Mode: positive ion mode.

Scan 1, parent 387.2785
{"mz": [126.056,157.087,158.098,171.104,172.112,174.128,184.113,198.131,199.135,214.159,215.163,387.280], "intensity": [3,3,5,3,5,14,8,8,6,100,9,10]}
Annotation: Tentatively CC1=CC(C)(C)Nc2ccc(C(C)(C)c3ccc4c(c3)C(C)=CC(C)(C)N4)cc21 (C27H34N2, [M+H]+). Eluted at 11.8 min.
Possible structures for C27H34N2 [M+H]+ (probability): 0.61 CC1=CC(C)(C)Nc2ccc(C(C)(C)c3ccc4c(c3)C(C)=CC(C)(C)N4)cc21; 0.07 CC1=CC(C)(C)Nc2cc(C(C)(C)c3ccc4c(c3)NC(C)(C)C=C4C)ccc21; 0.32 other
Peaks: m/z 172.112 C12H14N+; m/z 174.128 C12H16N+; m/z 214.159 C15H20N+; m/z 387.280 C27H35N2+ (precursor)

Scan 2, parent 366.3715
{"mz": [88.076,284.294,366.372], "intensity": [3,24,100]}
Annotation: [M+H]+ of C24H47NO; probably N-cyclohexyloctadecanamide, CCCCCCCCCCCCCCCCCC(=O)NC1CCCCC1 or a near isomer. Eluted at 13.0 min.
Possible structures for C24H47NO [M+H]+ (probability): 0.77 N-cyclohexyloctadecanamide, CCCCCCCCCCCCCCCCCC(=O)NC1CCCCC1; 0.23 other
Peaks: m/z 88.076 C4H10NO+; m/z 284.294 C18H38NO+ (loss of C6H10); m/z 366.372 C24H48NO+ (precursor)

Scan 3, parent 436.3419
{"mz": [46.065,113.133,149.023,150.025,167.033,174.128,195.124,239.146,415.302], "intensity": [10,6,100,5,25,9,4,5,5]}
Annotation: Likely formula C26H42O4 ([M+NH4]+, ion C26H46NO4+). Likely class: Benzene and substituted derivatives. Eluted at 12.1 min.
Possible structures for C26H42O4 [M+NH4]+ (probability): 0.10 Dinonyl phthalate, CCCCCCCCCOC(=O)c1ccccc1C(=O)OCCCCCCCCC; 0.03 dinonan-2-yl benzene-1,3-dicarboxylate, CCCCCCCC(C)OC(=O)c1cccc(C(=O)OC(C)CCCCCCC)c1; 0.03 Di(2,6-dimethyl-4-heptyl) phthalate, CC(C)CC(CC(C)C)OC(=O)c1ccccc1C(=O)OC(CC(C)C)CC(C)C; 0.84 other
Peaks: m/z 113.133 C8H17+; m/z 149.023 C8H5O3+; m/z 167.033 C8H7O4+; m/z 174.128 C12H16N+

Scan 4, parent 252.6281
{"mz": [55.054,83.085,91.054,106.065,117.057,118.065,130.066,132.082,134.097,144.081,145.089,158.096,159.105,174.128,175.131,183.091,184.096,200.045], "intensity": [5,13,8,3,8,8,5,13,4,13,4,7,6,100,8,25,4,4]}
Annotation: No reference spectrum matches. No confident formula. Eluted at 11.7 min.

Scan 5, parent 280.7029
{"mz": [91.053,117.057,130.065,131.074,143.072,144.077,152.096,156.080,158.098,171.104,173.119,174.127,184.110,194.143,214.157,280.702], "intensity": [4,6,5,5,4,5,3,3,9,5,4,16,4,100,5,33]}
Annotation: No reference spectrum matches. No confident formula. Eluted at 11.7 min.

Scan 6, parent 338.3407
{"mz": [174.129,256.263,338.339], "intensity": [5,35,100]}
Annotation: [M+H]+ of C22H43NO; probably N-cyclohexylhexadecanamide, CCCCCCCCCCCCCCCC(=O)NC1CCCCC1 or a near isomer. Likely class: Fatty Acyls. A better scan would help confirm this. Eluted at 12.1 min.
Possible structures for C22H43NO [M+H]+ (probability): 0.70 N-cyclohexylhexadecanamide, CCCCCCCCCCCCCCCC(=O)NC1CCCCC1; 0.30 other
Peaks: m/z 256.263 C16H34NO+ (loss of C6H10); m/z 338.339 C22H44NO+ (precursor)

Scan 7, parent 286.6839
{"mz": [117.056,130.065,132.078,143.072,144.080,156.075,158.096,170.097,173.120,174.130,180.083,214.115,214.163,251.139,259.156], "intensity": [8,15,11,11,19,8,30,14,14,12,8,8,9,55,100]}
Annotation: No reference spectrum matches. No confident formula. Eluted at 11.6 min.

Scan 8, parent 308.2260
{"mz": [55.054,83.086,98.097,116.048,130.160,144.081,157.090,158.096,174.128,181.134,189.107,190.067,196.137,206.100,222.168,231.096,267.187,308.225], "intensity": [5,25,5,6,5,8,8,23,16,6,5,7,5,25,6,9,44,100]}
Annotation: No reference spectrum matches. No confident formula. Fragments with one fitting formula: 98.097 C6H12N+, 83.086 C6H11+, 55.054 C4H7+. Eluted at 11.5 min.

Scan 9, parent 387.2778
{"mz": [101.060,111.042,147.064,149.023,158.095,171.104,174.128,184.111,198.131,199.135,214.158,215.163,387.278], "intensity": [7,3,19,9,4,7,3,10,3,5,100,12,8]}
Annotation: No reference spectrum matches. Tentative formulas, best first: C27H35N2+ (score 0.35, explains 46%). Fragments with one fitting formula: 101.060 C5H9O2+. Eluted at 12.1 min.

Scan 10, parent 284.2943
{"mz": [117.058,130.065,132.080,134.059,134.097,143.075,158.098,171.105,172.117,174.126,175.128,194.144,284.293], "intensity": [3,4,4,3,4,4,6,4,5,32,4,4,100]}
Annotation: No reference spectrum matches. No confident formula. Eluted at 11.6 min.

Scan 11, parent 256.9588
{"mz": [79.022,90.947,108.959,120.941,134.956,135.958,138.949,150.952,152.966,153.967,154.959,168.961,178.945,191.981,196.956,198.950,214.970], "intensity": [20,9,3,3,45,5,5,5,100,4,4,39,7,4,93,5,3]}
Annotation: Reads as inorganic or metal-containing ion. Eluted at 16.5 min.

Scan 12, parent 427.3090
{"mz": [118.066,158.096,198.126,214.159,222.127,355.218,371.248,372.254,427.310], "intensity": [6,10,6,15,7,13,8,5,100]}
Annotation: Ion formula probably C30H39N2+. Eluted at 12.2 min.
Peaks: m/z 118.066 C8H8N+; m/z 158.096 C11H12N+; m/z 198.126 C14H16N+; m/z 214.159 C15H20N+; m/z 222.127 C16H16N+; m/z 371.248 C26H31N2+ (loss of C4H8); m/z 372.254 C26H32N2+•; m/z 427.310 C30H39N2+ (precursor)

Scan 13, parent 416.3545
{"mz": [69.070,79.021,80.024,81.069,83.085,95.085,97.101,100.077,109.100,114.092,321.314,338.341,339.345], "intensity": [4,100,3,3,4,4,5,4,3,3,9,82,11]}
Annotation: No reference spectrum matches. Tentative formulas, best first: C24H50NO2S+ (score 0.33, explains 68%). Eluted at 12.4 min.

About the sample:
Instrument: ESI-qQTOF Impact II
Run type: medium control
Medium: A1 medium
Method: positive mode UPLC-MS/MS
Extract: ethyl acetate crude extract
Dataset: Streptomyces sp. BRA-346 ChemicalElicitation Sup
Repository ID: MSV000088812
